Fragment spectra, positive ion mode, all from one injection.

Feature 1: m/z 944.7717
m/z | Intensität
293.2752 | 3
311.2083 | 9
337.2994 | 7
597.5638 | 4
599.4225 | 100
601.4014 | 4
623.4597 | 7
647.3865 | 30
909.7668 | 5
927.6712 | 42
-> Ion formula probably C61H102NO6+. A better scan would help confirm this. (p = 0.88). tR 20.8 min.

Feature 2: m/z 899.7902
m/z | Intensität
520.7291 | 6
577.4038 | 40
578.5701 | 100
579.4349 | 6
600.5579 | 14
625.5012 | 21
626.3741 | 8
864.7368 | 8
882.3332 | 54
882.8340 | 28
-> Ion formula probably C57H104NO6+. The selected precursor is its M+1 isotope peak. (p = 0.68). tR 23.3 min.

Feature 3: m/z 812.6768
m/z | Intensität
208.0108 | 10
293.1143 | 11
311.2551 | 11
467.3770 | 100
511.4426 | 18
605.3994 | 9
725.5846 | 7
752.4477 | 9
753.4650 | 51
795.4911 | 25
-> Ion formula probably C51H90NO6+. (p = 0.74). tR 19.8 min.

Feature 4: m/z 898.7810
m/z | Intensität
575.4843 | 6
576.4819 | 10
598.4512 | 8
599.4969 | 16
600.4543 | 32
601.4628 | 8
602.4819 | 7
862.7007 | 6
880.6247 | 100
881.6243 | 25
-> Ion formula probably C57H104NO6+. Much of the strong signal is not assigned to this ion. tR 21.8 min.

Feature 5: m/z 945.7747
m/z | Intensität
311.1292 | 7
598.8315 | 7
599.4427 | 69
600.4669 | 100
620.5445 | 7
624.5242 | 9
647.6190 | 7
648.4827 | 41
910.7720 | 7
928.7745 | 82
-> Ion formula probably C61H102NO6+. The selected precursor is its M+1 isotope peak. (p = 0.64). tR 21.0 min.

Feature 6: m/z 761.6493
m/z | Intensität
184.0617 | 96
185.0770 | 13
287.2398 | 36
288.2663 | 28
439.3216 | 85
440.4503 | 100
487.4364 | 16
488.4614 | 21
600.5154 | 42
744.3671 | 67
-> A weak lead: SM 38:0;O2, C43H89N2O6P, [M+H]+. A better scan would help confirm this. (p = 0.68). tR 19.4 min.

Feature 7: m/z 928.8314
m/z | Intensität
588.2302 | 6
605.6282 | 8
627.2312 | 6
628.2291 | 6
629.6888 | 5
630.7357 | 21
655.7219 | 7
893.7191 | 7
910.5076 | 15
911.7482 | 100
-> Ion formula probably C59H110NO6+. Much of the strong signal is not assigned to this ion. tR 23.6 min.

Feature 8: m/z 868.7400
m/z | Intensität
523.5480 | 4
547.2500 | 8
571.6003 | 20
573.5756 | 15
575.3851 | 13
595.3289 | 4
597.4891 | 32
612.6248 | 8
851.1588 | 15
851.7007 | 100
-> Ion formula probably C55H98NO6+. tR 21.1 min.

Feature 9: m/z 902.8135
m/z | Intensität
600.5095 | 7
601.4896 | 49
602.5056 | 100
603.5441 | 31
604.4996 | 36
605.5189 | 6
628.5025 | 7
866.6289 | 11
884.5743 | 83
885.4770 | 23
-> Ion formula probably C57H108NO6+. Much of the strong signal is not assigned to this ion. tR 23.2 min.

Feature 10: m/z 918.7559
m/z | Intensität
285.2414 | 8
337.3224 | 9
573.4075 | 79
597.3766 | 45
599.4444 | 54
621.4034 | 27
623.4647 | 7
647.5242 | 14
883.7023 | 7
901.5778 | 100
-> Ion formula probably C59H100NO6+. Much of the strong signal is not assigned to this ion. tR 20.6 min.

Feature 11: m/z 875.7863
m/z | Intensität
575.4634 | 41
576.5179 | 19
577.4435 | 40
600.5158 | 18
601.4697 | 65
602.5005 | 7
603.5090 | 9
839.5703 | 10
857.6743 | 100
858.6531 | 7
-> Ion formula probably C55H104NO6+. The selected precursor is its M+1 isotope peak. tR 22.9 min.

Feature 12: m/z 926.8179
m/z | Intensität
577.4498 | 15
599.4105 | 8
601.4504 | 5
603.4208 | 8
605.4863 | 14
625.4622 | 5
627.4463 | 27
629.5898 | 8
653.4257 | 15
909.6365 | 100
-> Ion formula probably C59H108NO6+. Much of the strong signal is not assigned to this ion. tR 23.8 min.

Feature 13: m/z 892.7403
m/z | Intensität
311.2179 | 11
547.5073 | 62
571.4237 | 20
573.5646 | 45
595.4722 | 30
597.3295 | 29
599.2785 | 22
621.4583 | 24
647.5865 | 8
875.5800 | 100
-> Ion formula probably C57H98NO6+. Much of the strong signal is not assigned to this ion. tR 20.6 min.

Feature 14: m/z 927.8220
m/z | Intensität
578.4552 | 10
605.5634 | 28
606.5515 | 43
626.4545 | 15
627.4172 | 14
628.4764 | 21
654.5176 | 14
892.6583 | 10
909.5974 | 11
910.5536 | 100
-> Ion formula probably C59H108NO6+. The selected precursor is its M+1 isotope peak. tR 24.0 min.

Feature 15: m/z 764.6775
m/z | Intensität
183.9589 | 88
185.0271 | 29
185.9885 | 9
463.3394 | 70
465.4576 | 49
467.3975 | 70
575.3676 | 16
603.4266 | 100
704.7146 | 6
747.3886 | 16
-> Ion formula probably C47H90NO6+. A better scan would help confirm this. Much of the strong signal is not assigned to this ion. tR 20.3 min.

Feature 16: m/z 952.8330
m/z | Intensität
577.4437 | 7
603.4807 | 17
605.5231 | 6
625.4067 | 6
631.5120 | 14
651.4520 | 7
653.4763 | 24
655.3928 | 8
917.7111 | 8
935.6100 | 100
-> Ion formula probably C61H110NO6+. Much of the strong signal is not assigned to this ion. tR 23.7 min.

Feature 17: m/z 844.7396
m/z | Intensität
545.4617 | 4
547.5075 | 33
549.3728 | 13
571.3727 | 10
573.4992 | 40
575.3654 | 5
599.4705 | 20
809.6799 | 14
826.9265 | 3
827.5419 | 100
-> Ion formula probably C53H98NO6+. Much of the strong signal is not assigned to this ion. tR 21.9 min.

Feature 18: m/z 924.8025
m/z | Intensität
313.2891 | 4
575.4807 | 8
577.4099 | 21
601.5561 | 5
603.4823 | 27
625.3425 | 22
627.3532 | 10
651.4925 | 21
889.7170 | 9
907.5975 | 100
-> Ion formula probably C59H106NO6+. Much of the strong signal is not assigned to this ion. tR 23.0 min.

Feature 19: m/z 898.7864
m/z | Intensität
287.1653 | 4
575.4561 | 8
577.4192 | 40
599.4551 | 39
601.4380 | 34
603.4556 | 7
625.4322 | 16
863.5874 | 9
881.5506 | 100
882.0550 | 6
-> Ion formula probably C57H104NO6+. A better scan would help confirm this. Much of the strong signal is not assigned to this ion. tR 22.9 min.

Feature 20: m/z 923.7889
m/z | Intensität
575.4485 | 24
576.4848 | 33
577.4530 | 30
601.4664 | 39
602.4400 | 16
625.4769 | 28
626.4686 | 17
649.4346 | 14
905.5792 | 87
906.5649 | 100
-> Ion formula probably C59H104NO6+. The selected precursor is its M+1 isotope peak. tR 21.9 min.

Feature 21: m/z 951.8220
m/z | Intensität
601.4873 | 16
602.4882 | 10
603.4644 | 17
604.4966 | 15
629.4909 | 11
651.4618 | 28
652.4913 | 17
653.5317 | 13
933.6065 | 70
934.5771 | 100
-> Ion formula probably C61H108NO6+. The selected precursor is its M+1 isotope peak. tR 23.0 min.

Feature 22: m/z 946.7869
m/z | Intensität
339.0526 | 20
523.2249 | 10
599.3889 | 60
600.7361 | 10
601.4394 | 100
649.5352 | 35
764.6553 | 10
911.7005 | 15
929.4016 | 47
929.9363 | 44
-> Ion formula probably C61H104NO6+. Much of the strong signal is not assigned to this ion. tR 21.5 min.

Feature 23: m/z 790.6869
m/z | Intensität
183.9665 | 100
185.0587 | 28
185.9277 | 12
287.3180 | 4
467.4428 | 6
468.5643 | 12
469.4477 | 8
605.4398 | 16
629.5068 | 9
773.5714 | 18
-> Ion formula probably C49H92NO6+. A better scan would help confirm this. Much of the strong signal is not assigned to this ion. tR 20.1 min.

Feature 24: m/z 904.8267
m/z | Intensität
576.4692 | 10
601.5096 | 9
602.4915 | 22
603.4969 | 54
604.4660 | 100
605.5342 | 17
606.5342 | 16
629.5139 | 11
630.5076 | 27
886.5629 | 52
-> Ion formula probably C57H110NO6+. A better scan would help confirm this. Much of the strong signal is not assigned to this ion. tR 23.9 min.

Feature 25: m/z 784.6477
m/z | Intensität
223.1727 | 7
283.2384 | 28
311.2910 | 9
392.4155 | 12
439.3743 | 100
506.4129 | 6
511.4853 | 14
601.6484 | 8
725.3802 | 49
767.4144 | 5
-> Ion formula probably C49H86NO6+. tR 19.2 min.

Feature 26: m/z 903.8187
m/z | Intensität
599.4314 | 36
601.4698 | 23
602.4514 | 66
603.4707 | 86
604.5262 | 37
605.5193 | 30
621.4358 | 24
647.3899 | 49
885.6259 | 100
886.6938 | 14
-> Ion formula probably C57H108NO6+. The selected precursor is its M+1 isotope peak. tR 23.2 min.

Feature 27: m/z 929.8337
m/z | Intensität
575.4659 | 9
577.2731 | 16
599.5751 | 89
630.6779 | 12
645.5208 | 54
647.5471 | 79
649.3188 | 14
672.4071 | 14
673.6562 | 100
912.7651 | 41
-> Ion formula probably C59H110NO6+. The selected precursor is its M+1 isotope peak. tR 23.7 min.

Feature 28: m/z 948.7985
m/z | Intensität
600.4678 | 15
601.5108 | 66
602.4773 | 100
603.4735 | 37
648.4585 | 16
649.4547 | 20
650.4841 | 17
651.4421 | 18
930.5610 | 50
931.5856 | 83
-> Ion formula probably C61H106NO6+. (p = 0.74). tR 21.7 min.

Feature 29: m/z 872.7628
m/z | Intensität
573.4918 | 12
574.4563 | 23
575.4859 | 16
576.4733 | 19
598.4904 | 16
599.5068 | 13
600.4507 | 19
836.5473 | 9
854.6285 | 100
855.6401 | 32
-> Ion formula probably C55H102NO6+. Much of the strong signal is not assigned to this ion. tR 22.0 min.

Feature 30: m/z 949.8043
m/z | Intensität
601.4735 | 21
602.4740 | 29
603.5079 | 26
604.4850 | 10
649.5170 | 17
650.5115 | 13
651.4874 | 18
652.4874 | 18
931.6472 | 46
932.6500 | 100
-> Ion formula probably C61H106NO6+. The selected precursor is its M+1 isotope peak. tR 22.0 min.

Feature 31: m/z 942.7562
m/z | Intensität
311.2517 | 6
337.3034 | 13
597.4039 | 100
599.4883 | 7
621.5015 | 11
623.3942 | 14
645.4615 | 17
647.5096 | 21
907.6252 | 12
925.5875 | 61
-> Ion formula probably C61H100NO6+. Likely class: Glycerolipids. (p = 0.81). tR 20.4 min.

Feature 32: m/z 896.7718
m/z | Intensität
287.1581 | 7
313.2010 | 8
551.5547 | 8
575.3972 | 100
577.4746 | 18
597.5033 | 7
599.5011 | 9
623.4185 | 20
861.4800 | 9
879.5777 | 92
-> Ion formula probably C57H102NO6+. Much of the strong signal is not assigned to this ion. tR 22.5 min.

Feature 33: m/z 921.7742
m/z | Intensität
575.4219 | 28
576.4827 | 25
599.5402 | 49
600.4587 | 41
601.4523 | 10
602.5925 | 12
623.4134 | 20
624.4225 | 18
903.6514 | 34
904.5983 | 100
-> Ion formula probably C59H102NO6+. The selected precursor is its M+1 isotope peak. (p = 0.65). tR 21.3 min.

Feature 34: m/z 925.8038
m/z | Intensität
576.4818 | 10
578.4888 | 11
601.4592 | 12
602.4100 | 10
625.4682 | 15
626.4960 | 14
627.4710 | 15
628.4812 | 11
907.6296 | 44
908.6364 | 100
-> Ion formula probably C63H105O4+. Much of the strong signal is not assigned to this ion. tR 22.5 min.

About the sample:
Source: Mus musculus
Acquired on: LTQ-FT Thermo Scientific
Study design: Lipid droplets were isolated from hepatocytes of mice that were fed normal chow, fasted, or fed a high-fat diet. Lipidomic profiles of triacylglycerols and phospholipids were compared to see how nutritional stress changes the lipid droplet lipidome.
Treatment: fed normal chow diet
Material: hepatocyte lipid droplets
Method: TG positive mode LC-MS, LTQ ion trap
Genotype: wild type
Dataset: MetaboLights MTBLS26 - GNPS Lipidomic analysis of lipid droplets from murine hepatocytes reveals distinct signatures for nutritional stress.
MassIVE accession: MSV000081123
